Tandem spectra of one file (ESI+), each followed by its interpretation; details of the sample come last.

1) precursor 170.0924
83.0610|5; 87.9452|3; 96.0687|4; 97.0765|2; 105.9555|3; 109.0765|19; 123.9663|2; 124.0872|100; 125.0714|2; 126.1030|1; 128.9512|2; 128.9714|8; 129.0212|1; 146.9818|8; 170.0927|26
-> Likely 1-Methyl-L-histidine, Cn1cnc(CC(N)C(=O)O)c1 (C7H11N3O2, [M+H]+). Likely class: Carboxylic acids and derivatives. Retention time: 34 s.
Chance of each structure for C7H11N3O2 [M+H]+: 1-Methyl-L-histidine, Cn1cnc(CC(N)C(=O)O)c1 78% | 3-methylhistidine, Cn1cncc1CC(N)C(=O)O 4% | something else 18%
Annotated peaks: m/z 83.0610 C4H7N2+ from *c1cn(C)cn1 | m/z 109.0765 C6H9N2+ | m/z 124.0872 C6H10N3+ | m/z 170.0927 precursor

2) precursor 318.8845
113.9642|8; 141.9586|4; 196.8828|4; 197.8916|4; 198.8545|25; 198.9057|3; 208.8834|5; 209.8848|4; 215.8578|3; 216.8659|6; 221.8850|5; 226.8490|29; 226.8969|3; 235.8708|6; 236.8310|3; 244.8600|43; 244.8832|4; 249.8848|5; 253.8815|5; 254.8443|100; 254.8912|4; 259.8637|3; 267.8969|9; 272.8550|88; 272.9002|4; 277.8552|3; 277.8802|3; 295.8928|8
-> Likely inorganic or metal-containing ion. Retention time: 855 s.

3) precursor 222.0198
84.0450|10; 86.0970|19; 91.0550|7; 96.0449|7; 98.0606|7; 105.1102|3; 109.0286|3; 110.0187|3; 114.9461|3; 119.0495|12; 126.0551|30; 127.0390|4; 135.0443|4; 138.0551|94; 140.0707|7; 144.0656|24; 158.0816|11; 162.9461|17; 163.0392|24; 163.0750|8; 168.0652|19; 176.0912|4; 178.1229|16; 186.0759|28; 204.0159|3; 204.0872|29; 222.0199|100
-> Ion formula C5H13KNO4S+; adduct and structure open. This ion alone may not settle the call. Much of the strong signal is not assigned to this ion. Retention time: 38 s.

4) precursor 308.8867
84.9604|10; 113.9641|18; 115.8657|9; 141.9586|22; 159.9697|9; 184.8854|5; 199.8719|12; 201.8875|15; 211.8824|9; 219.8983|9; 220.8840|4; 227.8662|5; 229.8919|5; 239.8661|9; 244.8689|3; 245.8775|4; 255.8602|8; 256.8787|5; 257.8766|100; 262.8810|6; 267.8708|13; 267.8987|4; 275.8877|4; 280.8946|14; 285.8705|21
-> Likely inorganic or metal-containing ion. Retention time: 850 s.

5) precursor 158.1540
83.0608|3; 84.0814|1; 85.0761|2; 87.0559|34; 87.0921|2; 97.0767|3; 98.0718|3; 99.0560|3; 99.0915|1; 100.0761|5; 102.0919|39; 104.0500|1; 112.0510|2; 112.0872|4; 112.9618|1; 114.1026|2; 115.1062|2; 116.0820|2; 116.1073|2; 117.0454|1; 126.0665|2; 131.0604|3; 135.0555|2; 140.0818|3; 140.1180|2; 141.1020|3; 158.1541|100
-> Ion formula probably C9H20NO+. The call may need more than this one scan. Retention time: 693 s.
Annotated peaks: m/z 100.0761 C5H10NO+ | m/z 102.0919 C5H12NO+ | m/z 116.1073 C6H14NO+ | m/z 158.1541 precursor

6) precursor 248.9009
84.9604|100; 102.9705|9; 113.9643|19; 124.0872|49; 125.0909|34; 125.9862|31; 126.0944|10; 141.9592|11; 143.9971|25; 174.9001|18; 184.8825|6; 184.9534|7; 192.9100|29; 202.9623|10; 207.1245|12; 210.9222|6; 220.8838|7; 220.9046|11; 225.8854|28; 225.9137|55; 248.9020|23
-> Likely inorganic or metal-containing ion. Retention time: 849 s.

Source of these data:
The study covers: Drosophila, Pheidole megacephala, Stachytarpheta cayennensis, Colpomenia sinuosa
Mass spectrometer: Q Exactive
Run details: method: C18 reverse phase, positive mode, Q Exactive; latitude and longitude as deposited: 21.63 N, 158.05 W; extract: methanol-water (4:1); material: insect
Dataset: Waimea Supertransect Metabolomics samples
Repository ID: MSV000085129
